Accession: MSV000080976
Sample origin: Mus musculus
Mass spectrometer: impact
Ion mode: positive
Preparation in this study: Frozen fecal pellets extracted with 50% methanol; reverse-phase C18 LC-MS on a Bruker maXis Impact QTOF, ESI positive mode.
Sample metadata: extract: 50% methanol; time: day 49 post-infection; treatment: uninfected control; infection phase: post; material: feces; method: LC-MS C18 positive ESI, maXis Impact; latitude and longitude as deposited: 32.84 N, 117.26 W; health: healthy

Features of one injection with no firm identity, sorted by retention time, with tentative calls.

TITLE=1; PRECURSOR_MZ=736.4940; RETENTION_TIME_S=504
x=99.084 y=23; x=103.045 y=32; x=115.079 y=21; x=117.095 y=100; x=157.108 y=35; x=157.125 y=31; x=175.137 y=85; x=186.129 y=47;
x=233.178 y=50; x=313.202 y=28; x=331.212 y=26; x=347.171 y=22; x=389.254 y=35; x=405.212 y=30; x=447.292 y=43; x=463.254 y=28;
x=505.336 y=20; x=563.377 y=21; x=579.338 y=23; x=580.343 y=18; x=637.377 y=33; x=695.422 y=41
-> Unassigned.

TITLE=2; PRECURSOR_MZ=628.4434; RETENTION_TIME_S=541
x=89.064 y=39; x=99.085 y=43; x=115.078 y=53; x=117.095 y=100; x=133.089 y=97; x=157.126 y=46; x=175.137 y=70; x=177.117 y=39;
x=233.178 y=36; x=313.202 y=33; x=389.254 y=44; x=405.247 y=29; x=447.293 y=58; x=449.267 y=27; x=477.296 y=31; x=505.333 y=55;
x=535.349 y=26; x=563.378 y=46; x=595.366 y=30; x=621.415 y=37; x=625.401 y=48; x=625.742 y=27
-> Reads as siloxane background ion. This scan alone may not settle the call.

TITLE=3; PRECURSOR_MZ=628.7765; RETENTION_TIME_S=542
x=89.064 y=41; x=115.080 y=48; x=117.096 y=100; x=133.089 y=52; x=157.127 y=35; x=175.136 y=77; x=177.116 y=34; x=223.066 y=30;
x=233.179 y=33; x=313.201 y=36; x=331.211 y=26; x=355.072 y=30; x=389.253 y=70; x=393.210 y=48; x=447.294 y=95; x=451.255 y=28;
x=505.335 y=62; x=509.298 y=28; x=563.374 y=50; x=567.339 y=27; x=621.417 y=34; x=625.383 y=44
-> Reads as siloxane background ion. This scan alone may not settle the call.
